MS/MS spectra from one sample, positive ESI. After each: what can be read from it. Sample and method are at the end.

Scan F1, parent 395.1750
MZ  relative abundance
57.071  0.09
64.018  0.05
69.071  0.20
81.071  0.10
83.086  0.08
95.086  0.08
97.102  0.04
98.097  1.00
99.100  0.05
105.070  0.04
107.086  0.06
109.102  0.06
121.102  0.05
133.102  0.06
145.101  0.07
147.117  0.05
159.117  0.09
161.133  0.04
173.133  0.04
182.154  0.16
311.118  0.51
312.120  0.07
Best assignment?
Fragments with one fitting formula: 109.102 C8H13+, 107.086 C8H11+, 98.097 C6H12N+, 95.086 C7H11+, 83.086 C6H11+, 81.071 C6H9+, 69.071 C5H9+, 64.018 C4H2N+, 57.071 C4H9+. No formula scored well. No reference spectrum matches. RT = 8.3 min

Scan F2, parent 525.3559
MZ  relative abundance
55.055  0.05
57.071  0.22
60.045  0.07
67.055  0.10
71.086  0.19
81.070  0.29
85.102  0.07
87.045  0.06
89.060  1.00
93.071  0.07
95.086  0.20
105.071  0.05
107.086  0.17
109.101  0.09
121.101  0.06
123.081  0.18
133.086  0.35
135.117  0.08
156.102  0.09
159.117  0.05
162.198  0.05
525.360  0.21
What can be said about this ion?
Fragments with one fitting formula: 109.101 C8H13+, 107.086 C8H11+, 105.071 C8H9+, 95.086 C7H11+, 93.071 C7H9+, 89.060 C4H9O2+, 87.045 C4H7O2+, 85.102 C6H13+, 81.070 C6H9+, 71.086 C5H11+, 67.055 C5H7+, 60.045 C2H6NO+, 57.071 C4H9+, 55.055 C4H7+. No formula scored well. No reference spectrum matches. RT = 8.3 min

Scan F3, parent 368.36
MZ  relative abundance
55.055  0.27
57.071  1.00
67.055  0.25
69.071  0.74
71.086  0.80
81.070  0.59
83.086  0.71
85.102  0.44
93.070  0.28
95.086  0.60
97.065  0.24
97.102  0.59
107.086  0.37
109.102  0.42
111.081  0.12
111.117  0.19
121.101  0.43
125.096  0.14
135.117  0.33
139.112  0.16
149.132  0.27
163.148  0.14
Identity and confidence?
Best ion formula, uncertain: C24H47O2+. What was isolated is the M+1 isotope of that ion. RT = 8.2 min

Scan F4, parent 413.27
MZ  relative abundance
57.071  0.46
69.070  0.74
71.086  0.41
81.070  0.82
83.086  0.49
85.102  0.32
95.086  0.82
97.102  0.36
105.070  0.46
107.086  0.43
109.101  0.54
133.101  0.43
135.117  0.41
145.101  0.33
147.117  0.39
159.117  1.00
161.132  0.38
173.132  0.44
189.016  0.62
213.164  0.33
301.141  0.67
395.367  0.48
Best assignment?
Fragments with one fitting formula: 173.132 C13H17+, 109.101 C8H13+, 107.086 C8H11+, 105.070 C8H9+, 97.102 C7H13+, 95.086 C7H11+, 85.102 C6H13+, 83.086 C6H11+, 81.070 C6H9+, 71.086 C5H11+, 69.070 C5H9+, 57.071 C4H9+. No formula scored well. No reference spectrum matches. RT = 8.3 min

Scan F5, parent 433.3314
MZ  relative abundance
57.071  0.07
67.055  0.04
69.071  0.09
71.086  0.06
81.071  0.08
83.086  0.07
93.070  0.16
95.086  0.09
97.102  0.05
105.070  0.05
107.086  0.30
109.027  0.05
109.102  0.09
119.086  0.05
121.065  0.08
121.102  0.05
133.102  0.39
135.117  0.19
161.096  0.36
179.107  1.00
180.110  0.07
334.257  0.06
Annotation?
Fragments with one fitting formula: 119.086 C9H11+, 109.102 C8H13+, 107.086 C8H11+, 97.102 C7H13+, 95.086 C7H11+, 93.070 C7H9+, 83.086 C6H11+, 81.071 C6H9+, 71.086 C5H11+, 69.071 C5H9+, 57.071 C4H9+. No formula scored well. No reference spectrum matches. RT = 8.3 min

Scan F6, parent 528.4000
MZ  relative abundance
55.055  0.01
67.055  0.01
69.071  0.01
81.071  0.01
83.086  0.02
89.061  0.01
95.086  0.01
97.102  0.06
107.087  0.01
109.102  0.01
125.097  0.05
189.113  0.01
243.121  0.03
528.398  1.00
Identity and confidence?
Fragments with one fitting formula: 125.097 C8H13O+, 109.102 C8H13+, 107.087 C8H11+, 97.102 C7H13+, 95.086 C7H11+, 89.061 C4H9O2+, 83.086 C6H11+, 81.071 C6H9+, 69.071 C5H9+, 67.055 C5H7+. No formula scored well. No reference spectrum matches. RT = 8.3 min

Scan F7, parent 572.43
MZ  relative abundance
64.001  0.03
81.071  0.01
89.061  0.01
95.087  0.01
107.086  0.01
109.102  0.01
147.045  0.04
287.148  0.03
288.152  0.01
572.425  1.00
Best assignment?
Fragments with one fitting formula: 109.102 C8H13+, 107.086 C8H11+, 95.087 C7H11+, 89.061 C4H9O2+, 81.071 C6H9+. No formula scored well. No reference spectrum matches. RT = 8.3 min

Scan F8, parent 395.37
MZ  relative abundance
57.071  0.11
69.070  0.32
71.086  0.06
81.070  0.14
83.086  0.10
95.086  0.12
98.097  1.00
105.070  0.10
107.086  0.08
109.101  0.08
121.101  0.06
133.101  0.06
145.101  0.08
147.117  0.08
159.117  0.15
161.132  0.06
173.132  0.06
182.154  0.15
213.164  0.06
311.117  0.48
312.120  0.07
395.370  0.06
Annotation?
Fragments with one fitting formula: 173.132 C13H17+, 109.101 C8H13+, 107.086 C8H11+, 105.070 C8H9+, 98.097 C6H12N+, 95.086 C7H11+, 83.086 C6H11+, 81.070 C6H9+, 71.086 C5H11+, 69.070 C5H9+, 57.071 C4H9+. No formula scored well. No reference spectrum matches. RT = 8.3 min

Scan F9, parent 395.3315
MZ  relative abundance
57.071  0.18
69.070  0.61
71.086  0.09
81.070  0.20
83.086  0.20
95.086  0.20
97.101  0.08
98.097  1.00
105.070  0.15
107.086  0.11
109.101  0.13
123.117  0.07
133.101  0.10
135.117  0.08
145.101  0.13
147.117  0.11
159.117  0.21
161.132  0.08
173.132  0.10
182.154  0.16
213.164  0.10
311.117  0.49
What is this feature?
Fragments with one fitting formula: 173.132 C13H17+, 109.101 C8H13+, 107.086 C8H11+, 105.070 C8H9+, 98.097 C6H12N+, 97.101 C7H13+, 95.086 C7H11+, 83.086 C6H11+, 81.070 C6H9+, 71.086 C5H11+, 69.070 C5H9+, 57.071 C4H9+. No formula scored well. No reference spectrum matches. RT = 8.3 min

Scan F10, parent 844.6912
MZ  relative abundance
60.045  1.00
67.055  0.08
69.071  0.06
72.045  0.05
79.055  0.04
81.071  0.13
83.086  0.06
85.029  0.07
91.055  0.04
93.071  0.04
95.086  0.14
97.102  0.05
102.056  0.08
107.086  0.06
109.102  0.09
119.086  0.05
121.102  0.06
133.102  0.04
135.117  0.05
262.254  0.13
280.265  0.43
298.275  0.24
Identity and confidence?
Fragments with one fitting formula: 109.102 C8H13+, 107.086 C8H11+, 102.056 C4H8NO2+, 95.086 C7H11+, 85.029 C4H5O2+, 83.086 C6H11+, 81.071 C6H9+, 69.071 C5H9+, 67.055 C5H7+, 60.045 C2H6NO+. No formula scored well. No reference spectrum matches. RT = 8.2 min

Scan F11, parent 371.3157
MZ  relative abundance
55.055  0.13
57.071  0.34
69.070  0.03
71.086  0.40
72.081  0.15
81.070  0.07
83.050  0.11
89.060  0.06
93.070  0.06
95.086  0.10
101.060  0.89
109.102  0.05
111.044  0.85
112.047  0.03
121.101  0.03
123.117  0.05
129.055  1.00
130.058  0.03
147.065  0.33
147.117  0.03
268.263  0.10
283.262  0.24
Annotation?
Fragments with one fitting formula: 109.102 C8H13+, 101.060 C5H9O2+, 95.086 C7H11+, 93.070 C7H9+, 89.060 C4H9O2+, 83.050 C5H7O+, 81.070 C6H9+, 72.081 C4H10N+, 71.086 C5H11+, 57.071 C4H9+, 55.055 C4H7+. No formula scored well. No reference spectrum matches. RT = 8.3 min

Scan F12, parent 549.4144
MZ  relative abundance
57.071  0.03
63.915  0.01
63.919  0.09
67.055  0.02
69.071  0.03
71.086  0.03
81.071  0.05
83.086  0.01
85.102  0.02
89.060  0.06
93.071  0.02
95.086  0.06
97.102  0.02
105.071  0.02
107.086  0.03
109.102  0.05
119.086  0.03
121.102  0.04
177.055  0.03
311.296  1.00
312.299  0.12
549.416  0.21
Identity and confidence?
Fragments with one fitting formula: 95.086 C7H11+, 89.060 C4H9O2+, 81.071 C6H9+. No formula scored well. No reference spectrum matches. RT = 8.4 min

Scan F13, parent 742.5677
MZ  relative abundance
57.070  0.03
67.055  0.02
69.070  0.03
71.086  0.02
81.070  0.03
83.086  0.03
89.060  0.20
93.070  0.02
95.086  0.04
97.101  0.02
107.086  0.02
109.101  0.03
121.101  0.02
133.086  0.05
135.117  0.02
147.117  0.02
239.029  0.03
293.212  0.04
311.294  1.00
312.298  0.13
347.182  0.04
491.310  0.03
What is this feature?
Fragments with one fitting formula: 89.060 C4H9O2+. No formula scored well. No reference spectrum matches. RT = 8.3 min

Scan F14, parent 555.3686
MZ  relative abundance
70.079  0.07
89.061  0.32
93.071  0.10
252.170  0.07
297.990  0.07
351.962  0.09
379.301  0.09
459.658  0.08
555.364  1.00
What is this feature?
Fragments with one fitting formula: 93.071 C7H9+, 89.061 C4H9O2+. No formula scored well. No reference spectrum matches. RT = 8.4 min

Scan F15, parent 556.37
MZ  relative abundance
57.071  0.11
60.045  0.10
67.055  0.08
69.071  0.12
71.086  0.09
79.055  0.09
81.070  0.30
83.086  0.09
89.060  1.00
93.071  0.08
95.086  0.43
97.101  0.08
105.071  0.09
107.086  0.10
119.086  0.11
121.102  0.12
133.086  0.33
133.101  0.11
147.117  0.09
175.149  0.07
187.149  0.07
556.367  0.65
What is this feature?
Fragments with one fitting formula: 119.086 C9H11+, 107.086 C8H11+, 105.071 C8H9+, 97.101 C7H13+, 95.086 C7H11+, 93.071 C7H9+, 89.060 C4H9O2+, 83.086 C6H11+, 81.070 C6H9+, 79.055 C6H7+, 71.086 C5H11+, 69.071 C5H9+, 67.055 C5H7+, 60.045 C2H6NO+, 57.071 C4H9+. No formula scored well. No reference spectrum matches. RT = 8.4 min

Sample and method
Organism or sample type: Euphorbiaceae
Acquired on: Q-Exactive Plus
Preparation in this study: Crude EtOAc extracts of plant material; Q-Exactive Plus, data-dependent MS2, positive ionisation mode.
Material: plant crude extract
Extract: ethyl acetate
Setting: New Caledonia
Method: Q-Exactive Plus, ddMS2, positive mode
Dataset: New Caledonian Euphorbiaceae part1
